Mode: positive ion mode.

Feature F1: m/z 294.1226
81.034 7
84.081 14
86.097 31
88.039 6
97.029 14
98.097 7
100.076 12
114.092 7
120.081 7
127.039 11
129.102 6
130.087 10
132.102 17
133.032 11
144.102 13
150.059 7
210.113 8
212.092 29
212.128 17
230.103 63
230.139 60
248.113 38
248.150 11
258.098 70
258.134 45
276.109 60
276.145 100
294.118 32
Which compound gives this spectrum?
By mass alone: 144.102 C7H14NO2+, 132.102 C6H14NO2+, 130.087 C6H12NO2+, 129.102 C6H13N2O+, 127.039 C6H7O3+, 120.081 C8H10N+, 114.092 C6H12NO+, 100.076 C5H10NO+, 98.097 C6H12N+, 97.029 C5H5O2+, 88.039 C3H6NO2+, 86.097 C5H12N+, 84.081 C5H10N+, 81.034 C5H5O+. Formula: undetermined. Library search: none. Eluted at 0.6 min.

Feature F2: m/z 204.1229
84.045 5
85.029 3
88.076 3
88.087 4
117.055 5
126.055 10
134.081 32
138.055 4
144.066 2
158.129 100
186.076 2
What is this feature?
Ion formula probably C9H18NO4+. Eluted at 0.6 min.

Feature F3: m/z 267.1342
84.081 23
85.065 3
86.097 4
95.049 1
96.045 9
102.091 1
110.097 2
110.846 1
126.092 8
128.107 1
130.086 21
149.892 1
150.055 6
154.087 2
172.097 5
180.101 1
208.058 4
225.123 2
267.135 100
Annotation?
C13H19N2O4+; most likely C13H18N2O4 as [M+H]+. No structure assigned. Class: Carboxylic acids and derivatives. (p = 0.71). Eluted at 0.7 min.
Peaks: 84.081 = C5H10N+ loss of C8H9NO4; 85.065 = C5H9O+ loss of C8H10N2O3; 86.097 = C5H12N+ loss of C8H7NO4; 95.049 = C6H7O+ loss of C7H12N2O3; 96.045 = C5H6NO+ loss of C8H13NO3; 102.091 = C5H12NO+ loss of C8H7NO3; 110.097 = C7H12N+ loss of C6H7NO4; 126.092 = C7H12NO+ loss of C6H7NO3; 128.107 = C7H14NO+ loss of C6H5NO3; 130.086 = C6H12NO2+ loss of C7H7NO2; 150.055 = C8H8NO2+ loss of C5H11NO2; 154.087 = C8H12NO2+ loss of C5H7NO2; 172.097 = C8H14NO3+ loss of C5H5NO; 225.123 = C11H17N2O3+ loss of C2H2O; 267.135 = precursor
Ranked candidates for C13H18N2O4 [M+H]+: 12% CC(=O)NC(CCCCn1ccc(=O)cc1)C(=O)O (in silico); 3% CC(=O)NC(CCCC[n+]1cccc(O)c1)C(=O)[O-] (in silico); 85% other

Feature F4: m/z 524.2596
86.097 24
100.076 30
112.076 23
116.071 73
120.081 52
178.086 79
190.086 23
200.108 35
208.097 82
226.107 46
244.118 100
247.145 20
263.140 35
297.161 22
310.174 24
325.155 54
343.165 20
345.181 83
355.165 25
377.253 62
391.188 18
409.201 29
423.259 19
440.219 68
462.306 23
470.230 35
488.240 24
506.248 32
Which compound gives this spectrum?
Losses from the precursor: H2O to 506.248, 2 H2O to 488.240. By mass alone: 120.081 C8H10N+, 116.071 C5H10NO2+, 112.076 C6H10NO+, 100.076 C5H10NO+, 86.097 C5H12N+. Tentative formulas, best first: C25H38N3O9+ 0.15. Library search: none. Eluted at 2.1 min.

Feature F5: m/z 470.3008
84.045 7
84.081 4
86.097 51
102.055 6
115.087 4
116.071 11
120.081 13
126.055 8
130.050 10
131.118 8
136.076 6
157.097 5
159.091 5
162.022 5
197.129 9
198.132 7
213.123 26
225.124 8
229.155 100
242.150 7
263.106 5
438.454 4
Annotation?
By mass alone: 157.097 C7H13N2O2+, 136.076 C8H10NO+, 131.118 C6H15N2O+, 130.050 C5H8NO3+, 126.055 C6H8NO2+, 120.081 C8H10N+, 116.071 C5H10NO2+, 102.055 C4H8NO2+, 86.097 C5H12N+, 84.045 C4H6NO+. Formula: undetermined. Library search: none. Eluted at 2.2 min.

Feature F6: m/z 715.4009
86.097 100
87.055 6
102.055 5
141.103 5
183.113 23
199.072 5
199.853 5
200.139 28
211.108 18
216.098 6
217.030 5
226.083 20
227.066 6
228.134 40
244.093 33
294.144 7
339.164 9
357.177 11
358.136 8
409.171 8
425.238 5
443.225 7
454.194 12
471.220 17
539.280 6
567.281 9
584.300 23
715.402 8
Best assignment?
Ion formula probably C31H55N8O11+. (p = 0.74). Eluted at 2.3 min.
Peaks: 86.097 = C5H12N+; 87.055 = C3H7N2O+; 102.055 = C4H8NO2+; 141.103 = C7H13N2O+; 183.113 = C9H15N2O2+; 200.139 = C9H18N3O2+; 211.108 = C10H15N2O3+; 216.098 = C8H14N3O4+; 217.030 = C3H9N2O9+; 226.083 = C9H12N3O4+; 227.066 = C9H11N2O5+; 228.134 = C10H18N3O3+; 244.093 = C9H14N3O5+; 294.144 = C14H20N3O4+; 454.194 = C19H28N5O8+; 471.220 = C19H31N6O8+; 539.280 = C19H39N8O10+ loss of C12H16O; 715.402 = precursor

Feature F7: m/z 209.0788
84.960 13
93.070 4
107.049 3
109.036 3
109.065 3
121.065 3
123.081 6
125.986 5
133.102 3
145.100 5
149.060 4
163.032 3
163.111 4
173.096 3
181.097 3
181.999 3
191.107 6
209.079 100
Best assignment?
The ion is C9H14NaO4+. Another ion of the same compound would help confirm this. Eluted at 2.3 min.

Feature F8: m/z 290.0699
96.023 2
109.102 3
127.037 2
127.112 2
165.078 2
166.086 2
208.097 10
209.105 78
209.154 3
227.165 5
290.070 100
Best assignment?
Tentative formulas, best first: C11H16NO6S+ 0.65. If right, neutral C11H15NO6S, [M+H]+. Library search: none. Eluted at 2.4 min.

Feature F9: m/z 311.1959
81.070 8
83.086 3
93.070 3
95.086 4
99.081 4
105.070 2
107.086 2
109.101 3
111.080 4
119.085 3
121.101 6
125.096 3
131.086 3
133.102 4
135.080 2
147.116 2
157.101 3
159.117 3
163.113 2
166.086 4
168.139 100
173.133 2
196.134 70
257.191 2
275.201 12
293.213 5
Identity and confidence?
C16H27N2O4+; most likely C16H26N2O4 as [M+H]+. No structure assigned. (p = 0.81). Eluted at 2.8 min.
Peaks: 81.070 = C6H9+; 95.086 = C7H11+; 111.080 = C7H11O+; 121.101 = C9H13+ loss of C7H14N2O4; 166.086 = C9H12NO2+ loss of C7H15NO2; 168.139 = C10H18NO+ loss of C6H9NO3; 196.134 = C11H18NO2+ loss of C5H9NO2

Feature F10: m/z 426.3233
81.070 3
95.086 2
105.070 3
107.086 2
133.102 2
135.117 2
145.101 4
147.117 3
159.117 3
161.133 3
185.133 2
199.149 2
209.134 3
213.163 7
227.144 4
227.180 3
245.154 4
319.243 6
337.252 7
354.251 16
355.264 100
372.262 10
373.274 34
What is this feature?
[M+NH4]+ of C24H40O5; best candidate, uncertain: Muricholic acid, CC(CCC(=O)O)C1CCC2C3C(O)C(O)C4CC(O)CCC4(C)C3CCC12C. Class: Steroids and steroid derivatives. (p = 0.70). Eluted at 3.7 min.
Peaks: 213.163 = C16H21+; 337.252 = C24H33O+ loss of H11NO4; 355.264 = C24H35O2+ loss of H9NO3; 373.274 = C24H37O3+ loss of 2 H2O + NH3
Ranked candidates for C24H40O5 [M+NH4]+: 70% Muricholic acid, CC(CCC(=O)O)C1CCC2C3C(O)C(O)C4CC(O)CCC4(C)C3CCC12C; 5% CC(CCC(=O)O)C1CCC2C3C(O)CC4CC(O)CCC4(C)C3C(O)CC12C; 25% other

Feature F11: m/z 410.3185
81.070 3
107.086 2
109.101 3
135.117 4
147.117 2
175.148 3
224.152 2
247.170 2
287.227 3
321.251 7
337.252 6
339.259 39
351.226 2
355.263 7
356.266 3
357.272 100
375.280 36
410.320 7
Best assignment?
Ion formula probably C24H42NO4+. What was isolated is the M+2 isotope of that ion. Eluted at 5.5 min.

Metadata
Organism or sample type: Mus musculus
Instrument: Q Exactive
Preparation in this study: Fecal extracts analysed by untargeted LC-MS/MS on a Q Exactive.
Material: feces
Treatment: BSH inactive (BSH-)
Medium: normal chow diet
Project: BSH diet mouse fecal QE
Repository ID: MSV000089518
